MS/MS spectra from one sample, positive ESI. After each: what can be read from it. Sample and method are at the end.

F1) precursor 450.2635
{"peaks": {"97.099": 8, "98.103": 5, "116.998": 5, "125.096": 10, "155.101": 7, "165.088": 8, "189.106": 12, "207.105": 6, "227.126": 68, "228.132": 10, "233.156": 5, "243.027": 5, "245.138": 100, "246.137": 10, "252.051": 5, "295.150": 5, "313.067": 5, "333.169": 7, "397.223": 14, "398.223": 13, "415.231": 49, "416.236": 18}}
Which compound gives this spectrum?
Tentative composition C21H40NO9+. It comes off at 4.2 min.
Peak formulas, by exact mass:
  415.231 C21H35O8+ (H2O + NH3 lost)
  397.223 C21H33O7+ (2 H2O + NH3 lost)
  333.169 C19H25O5+
  245.138 C12H21O5+
  227.126 C12H19O4+
  125.096 C8H13O+

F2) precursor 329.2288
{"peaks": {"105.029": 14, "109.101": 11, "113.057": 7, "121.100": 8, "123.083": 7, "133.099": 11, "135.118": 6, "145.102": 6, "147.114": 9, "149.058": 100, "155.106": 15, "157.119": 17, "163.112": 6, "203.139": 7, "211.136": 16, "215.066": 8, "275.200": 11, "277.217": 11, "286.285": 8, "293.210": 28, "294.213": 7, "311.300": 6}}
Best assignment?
Tentative composition C18H33O5+. A better scan would help confirm this. It comes off at 4.4 min.
Peak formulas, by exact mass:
  293.210 C18H29O3+ (2 H2O lost)
  275.200 C18H27O2+ (3 H2O lost)
  163.112 C11H15O+
  155.106 C9H15O2+
  149.058 C9H9O2+
  145.102 C11H13+
  133.099 C10H13+
  121.100 C9H13+
  113.057 C6H9O2+
  109.101 C8H13+

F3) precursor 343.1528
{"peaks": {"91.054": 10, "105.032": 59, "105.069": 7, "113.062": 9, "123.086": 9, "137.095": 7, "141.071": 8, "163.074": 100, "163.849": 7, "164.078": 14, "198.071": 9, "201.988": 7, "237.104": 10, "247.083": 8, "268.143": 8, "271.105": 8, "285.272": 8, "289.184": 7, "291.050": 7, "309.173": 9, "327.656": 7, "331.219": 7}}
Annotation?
Tentatively Di(propylene glycol) dibenzoate, CC(COCC(C)OC(=O)c1ccccc1)OC(=O)c1ccccc1 or a related isomer (C20H22O5, [M+H]+). It comes off at 4.4 min.
Peak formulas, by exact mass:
  163.074 C10H11O2+
  137.095 C9H13O+
  105.069 C8H9+
  105.032 C7H5O+
  91.054 C7H7+
Ranked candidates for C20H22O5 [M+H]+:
  Di(propylene glycol) dibenzoate, CC(COCC(C)OC(=O)c1ccccc1)OC(=O)c1ccccc1, p=0.43
  2-(2-benzoyloxypropoxy)propyl benzoate, CC(COC(=O)c1ccccc1)OCC(C)OC(=O)c1ccccc1, p=0.21
  3-(3-benzoyloxypropoxy)propyl benzoate, O=C(OCCCOCCCOC(=O)c1ccccc1)c1ccccc1, p=0.09
  none of these, p=0.27

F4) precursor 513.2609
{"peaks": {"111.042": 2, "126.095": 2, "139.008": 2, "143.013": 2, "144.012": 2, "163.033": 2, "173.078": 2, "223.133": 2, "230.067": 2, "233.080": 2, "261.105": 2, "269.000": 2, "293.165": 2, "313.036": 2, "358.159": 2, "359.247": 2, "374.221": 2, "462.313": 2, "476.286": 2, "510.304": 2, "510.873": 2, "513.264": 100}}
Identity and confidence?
Tentative composition C24H42NaO10+. Another ion of the same compound would help confirm this. It comes off at 4.6 min.

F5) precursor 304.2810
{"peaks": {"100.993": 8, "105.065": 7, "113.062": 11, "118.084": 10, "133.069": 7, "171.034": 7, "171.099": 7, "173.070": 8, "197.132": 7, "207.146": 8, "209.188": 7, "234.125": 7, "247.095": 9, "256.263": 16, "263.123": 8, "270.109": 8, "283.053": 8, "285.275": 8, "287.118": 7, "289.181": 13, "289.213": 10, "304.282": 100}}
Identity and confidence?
Tentative composition C17H38NO3+. A better scan would help confirm this. It comes off at 4.9 min.

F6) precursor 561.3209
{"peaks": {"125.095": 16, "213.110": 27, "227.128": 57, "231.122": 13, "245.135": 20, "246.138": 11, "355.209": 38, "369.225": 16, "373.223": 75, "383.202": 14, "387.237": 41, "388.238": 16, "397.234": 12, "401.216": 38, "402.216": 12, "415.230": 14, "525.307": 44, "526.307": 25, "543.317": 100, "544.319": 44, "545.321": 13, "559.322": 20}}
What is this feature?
Tentative composition C28H49O11+. It comes off at 4.9 min.
Peak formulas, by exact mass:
  543.317 C28H47O10+ (H2O lost)
  525.307 C28H45O9+ (2 H2O lost)
  415.230 C21H35O8+
  401.216 C20H33O8+
  397.234 C25H33O4+
  387.237 C20H35O7+
  383.202 C20H31O7+
  373.223 C19H33O7+
  369.225 C20H33O6+
  355.209 C19H31O6+
  245.135 C12H21O5+
  231.122 C11H19O5+
  227.128 C12H19O4+
  213.110 C11H17O4+
  125.095 C8H13O+

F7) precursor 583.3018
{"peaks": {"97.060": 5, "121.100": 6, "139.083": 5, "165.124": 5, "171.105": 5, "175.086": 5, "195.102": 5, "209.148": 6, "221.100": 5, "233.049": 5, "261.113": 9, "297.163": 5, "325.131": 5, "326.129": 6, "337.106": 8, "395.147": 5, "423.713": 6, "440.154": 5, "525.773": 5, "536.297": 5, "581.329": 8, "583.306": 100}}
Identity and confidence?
Tentative composition C28H48NaO11+. It comes off at 4.9 min.
Peak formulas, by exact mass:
  583.306 C28H48NaO11+ (precursor)
  395.147 C14H28NaO11+
  337.106 C11H22NaO10+
  261.113 C15H17O4+
  233.049 C5H13O10+
  221.100 C9H17O6+
  209.148 C11H22NaO2+
  195.102 C11H15O3+
  165.124 C9H18NaO+

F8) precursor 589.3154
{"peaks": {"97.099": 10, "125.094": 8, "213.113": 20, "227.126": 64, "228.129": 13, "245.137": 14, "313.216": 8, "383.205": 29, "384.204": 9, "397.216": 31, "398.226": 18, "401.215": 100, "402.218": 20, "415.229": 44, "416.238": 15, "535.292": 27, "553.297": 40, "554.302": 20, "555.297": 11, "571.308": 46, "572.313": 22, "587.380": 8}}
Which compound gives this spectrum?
Tentative composition C29H49O12+. It comes off at 5.0 min.
Peak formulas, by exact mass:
  571.308 C29H47O11+ (H2O lost)
  553.297 C29H45O10+ (2 H2O lost)
  535.292 C29H43O9+ (3 H2O lost)
  415.229 C21H35O8+
  401.215 C20H33O8+
  397.216 C21H33O7+
  383.205 C20H31O7+
  313.216 C21H29O2+
  245.137 C12H21O5+
  227.126 C12H19O4+
  213.113 C11H17O4+
  125.094 C8H13O+
  97.099 C7H13+

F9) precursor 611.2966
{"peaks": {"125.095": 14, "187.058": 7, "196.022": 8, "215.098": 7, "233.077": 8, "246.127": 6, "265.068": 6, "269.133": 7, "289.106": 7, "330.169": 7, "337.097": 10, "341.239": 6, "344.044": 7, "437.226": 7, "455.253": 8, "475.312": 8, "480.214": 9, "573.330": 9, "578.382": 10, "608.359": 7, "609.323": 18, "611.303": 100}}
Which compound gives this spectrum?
Ion formula C29H48NaO12+; adduct and structure open. Class: Glycerolipids. Another ion of the same compound would help confirm this. It comes off at 5.0 min.
Peak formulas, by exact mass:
  611.303 C29H48NaO12+ (precursor)
  437.226 C27H33O5+
  341.239 C21H34NaO2+
  125.095 C8H13O+

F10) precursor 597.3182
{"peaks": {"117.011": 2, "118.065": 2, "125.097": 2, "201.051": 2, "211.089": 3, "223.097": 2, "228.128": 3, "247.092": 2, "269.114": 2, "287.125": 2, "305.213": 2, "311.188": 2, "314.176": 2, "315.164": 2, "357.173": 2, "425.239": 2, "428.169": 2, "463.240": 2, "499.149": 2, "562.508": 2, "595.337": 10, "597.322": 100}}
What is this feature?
Tentative composition C29H50NaO11+. Another ion of the same compound would help confirm this. It comes off at 5.1 min.

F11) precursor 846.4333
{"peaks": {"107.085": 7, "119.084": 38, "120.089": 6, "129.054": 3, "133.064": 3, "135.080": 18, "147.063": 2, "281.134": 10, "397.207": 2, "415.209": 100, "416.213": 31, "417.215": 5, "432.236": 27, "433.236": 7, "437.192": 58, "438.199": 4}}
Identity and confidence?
Tentative composition C48H64NO12+. Another ion of the same compound would help confirm this. It comes off at 5.2 min.
Peak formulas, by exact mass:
  438.199 C18H32NO11+
  432.236 C24H34NO6+
  415.209 C24H31O6+
  135.080 C9H11O+
  119.084 C9H11+
  107.085 C8H11+

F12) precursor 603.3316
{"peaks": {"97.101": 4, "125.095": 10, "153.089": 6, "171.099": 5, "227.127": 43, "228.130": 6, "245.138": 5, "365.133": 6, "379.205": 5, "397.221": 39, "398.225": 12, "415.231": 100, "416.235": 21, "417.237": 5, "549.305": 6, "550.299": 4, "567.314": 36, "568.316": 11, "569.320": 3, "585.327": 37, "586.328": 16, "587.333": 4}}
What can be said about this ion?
Tentative composition C30H51O12+. It comes off at 5.2 min.
Peak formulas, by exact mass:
  585.327 C30H49O11+ (H2O lost)
  567.314 C30H47O10+ (2 H2O lost)
  549.305 C30H45O9+ (3 H2O lost)
  415.231 C21H35O8+
  397.221 C21H33O7+
  379.205 C21H31O6+
  245.138 C12H21O5+
  227.127 C12H19O4+
  171.099 C9H15O3+
  153.089 C9H13O2+
  125.095 C8H13O+

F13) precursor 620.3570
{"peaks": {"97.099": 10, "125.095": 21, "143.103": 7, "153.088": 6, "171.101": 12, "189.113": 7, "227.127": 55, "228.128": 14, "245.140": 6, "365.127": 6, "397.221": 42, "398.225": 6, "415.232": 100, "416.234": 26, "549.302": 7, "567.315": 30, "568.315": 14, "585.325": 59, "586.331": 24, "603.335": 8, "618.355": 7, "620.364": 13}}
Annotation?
Tentative composition C30H54NO12+. It comes off at 5.2 min.
Peak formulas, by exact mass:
  620.364 C30H54NO12+ (precursor)
  603.335 C30H51O12+ (NH3 lost)
  585.325 C30H49O11+ (H2O + NH3 lost)
  567.315 C30H47O10+ (2 H2O + NH3 lost)
  549.302 C30H45O9+ (H9NO3 lost)
  415.232 C21H35O8+
  397.221 C21H33O7+
  227.127 C12H19O4+
  189.113 C9H17O4+
  171.101 C9H15O3+
  125.095 C8H13O+
  97.099 C7H13+

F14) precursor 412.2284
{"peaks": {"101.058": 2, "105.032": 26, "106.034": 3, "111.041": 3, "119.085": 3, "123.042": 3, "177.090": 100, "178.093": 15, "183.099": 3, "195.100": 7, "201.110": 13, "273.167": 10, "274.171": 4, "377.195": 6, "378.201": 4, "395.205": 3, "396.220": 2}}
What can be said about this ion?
C21H34NO7+; most likely C21H30O7 as [M+NH4]+. No structure assigned. It comes off at 5.2 min.
Peak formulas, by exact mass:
  377.195 C21H29O6+ (H2O + NH3 lost)
  273.167 C14H25O5+
  201.110 C10H17O4+
  195.100 C11H15O3+
  177.090 C11H13O2+
  105.032 C7H5O+

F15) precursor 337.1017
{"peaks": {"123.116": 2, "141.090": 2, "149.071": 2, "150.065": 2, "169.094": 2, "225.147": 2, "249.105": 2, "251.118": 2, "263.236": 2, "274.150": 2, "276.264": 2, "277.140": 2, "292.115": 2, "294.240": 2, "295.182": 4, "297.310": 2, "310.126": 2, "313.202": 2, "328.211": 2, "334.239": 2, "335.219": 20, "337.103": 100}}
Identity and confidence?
Ion formula C18H18NaO5+; adduct and structure open. Another ion of the same compound would help confirm this. It comes off at 5.3 min.

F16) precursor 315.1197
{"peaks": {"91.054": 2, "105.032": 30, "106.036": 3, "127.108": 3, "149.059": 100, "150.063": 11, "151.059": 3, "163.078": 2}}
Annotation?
[M+H]+ of C18H18O5; probably Diethylene glycol dibenzoate, O=C(OCCOCCOC(=O)c1ccccc1)c1ccccc1 or a near isomer. It comes off at 5.3 min.
Peak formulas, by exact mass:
  149.059 C9H9O2+
  105.032 C7H5O+
Ranked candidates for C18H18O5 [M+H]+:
  Diethylene glycol dibenzoate, O=C(OCCOCCOC(=O)c1ccccc1)c1ccccc1, p=0.41
  none of these, p=0.59

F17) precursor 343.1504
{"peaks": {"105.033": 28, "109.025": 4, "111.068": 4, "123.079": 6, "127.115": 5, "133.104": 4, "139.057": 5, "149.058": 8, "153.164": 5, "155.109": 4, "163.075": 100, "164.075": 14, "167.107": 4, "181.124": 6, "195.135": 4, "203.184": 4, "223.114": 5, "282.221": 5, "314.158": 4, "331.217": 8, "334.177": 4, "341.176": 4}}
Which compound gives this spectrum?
Tentatively Di(propylene glycol) dibenzoate, CC(COCC(C)OC(=O)c1ccccc1)OC(=O)c1ccccc1 or a related isomer (C20H22O5, [M+H]+). A better scan would help confirm this. It comes off at 5.4 min.
Peak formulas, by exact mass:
  195.135 C12H19O2+
  163.075 C10H11O2+
  149.058 C9H9O2+
  123.079 C8H11O+
  105.033 C7H5O+
Ranked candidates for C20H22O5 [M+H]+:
  Di(propylene glycol) dibenzoate, CC(COCC(C)OC(=O)c1ccccc1)OC(=O)c1ccccc1, p=0.27
  2-(2-benzoyloxypropoxy)propyl benzoate, CC(COC(=O)c1ccccc1)OCC(C)OC(=O)c1ccccc1, p=0.18
  3-(3-benzoyloxypropoxy)propyl benzoate, O=C(OCCCOCCCOC(=O)c1ccccc1)c1ccccc1, p=0.07
  none of these, p=0.48

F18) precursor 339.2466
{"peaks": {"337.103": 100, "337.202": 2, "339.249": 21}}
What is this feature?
Tentative composition C18H36NaO4+. A better scan would help confirm this. Some main peaks are unassigned, so the spectrum may be mixed. It comes off at 5.5 min.

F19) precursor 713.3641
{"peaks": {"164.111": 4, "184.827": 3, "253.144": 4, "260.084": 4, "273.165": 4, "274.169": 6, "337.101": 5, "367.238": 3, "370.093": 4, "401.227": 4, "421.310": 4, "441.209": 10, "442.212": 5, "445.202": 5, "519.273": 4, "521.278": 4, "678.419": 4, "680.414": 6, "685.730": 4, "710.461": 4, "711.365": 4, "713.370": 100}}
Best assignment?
C34H58NaO14+; most likely C34H58O14 as [M+Na]+. No structure assigned. Another ion of the same compound would help confirm this. It comes off at 5.5 min.
Peak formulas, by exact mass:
  521.278 C21H45O14+
  401.227 C22H34NaO5+
  253.144 C14H21O4+

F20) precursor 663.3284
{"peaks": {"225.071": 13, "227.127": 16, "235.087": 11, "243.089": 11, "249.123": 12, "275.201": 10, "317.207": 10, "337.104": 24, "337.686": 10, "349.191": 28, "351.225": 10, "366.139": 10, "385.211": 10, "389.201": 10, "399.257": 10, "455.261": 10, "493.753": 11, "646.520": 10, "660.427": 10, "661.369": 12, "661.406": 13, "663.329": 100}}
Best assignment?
C33H52NaO12+; most likely C33H52O12 as [M+Na]+. No structure assigned. Another ion of the same compound would help confirm this. It comes off at 5.5 min.
Peak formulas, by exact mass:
  663.329 C33H52NaO12+ (precursor)
  399.257 C18H39O9+
  389.201 C15H33O11+
  351.225 C22H32NaO2+
  275.201 C18H27O2+
  249.123 C16H18NaO+
  225.071 C9H14NaO5+

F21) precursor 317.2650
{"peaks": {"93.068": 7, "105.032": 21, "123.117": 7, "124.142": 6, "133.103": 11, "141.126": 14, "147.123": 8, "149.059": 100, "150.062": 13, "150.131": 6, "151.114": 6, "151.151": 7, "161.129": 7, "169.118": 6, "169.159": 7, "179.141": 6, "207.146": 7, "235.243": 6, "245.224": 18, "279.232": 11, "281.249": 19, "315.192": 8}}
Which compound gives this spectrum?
Tentative composition C18H37O4+. A better scan would help confirm this. It comes off at 5.6 min.

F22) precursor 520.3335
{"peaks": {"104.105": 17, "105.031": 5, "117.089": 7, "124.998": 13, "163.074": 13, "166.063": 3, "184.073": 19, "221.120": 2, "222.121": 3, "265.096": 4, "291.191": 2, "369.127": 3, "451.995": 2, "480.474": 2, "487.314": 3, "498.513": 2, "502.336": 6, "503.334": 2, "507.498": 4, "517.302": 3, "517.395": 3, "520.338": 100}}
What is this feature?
Tentatively the lipid LPC 18:2 (C26H50NO7P, [M+H]+). A better scan would help confirm this. It comes off at 5.6 min.
Peak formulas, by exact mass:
  520.338 C26H51NO7P+ (precursor)
  265.096 C14H18O3P+
  163.074 C10H11O2+
  124.998 C2H6O4P+
  117.089 C6H13O2+
  105.031 C7H5O+
  104.105 C5H14NO+

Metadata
Organism: Homo sapiens
MS platform: maXis
Study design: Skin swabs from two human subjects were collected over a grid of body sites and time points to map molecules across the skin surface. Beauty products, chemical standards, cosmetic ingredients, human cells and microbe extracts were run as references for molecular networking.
Material: skin swab
Dataset: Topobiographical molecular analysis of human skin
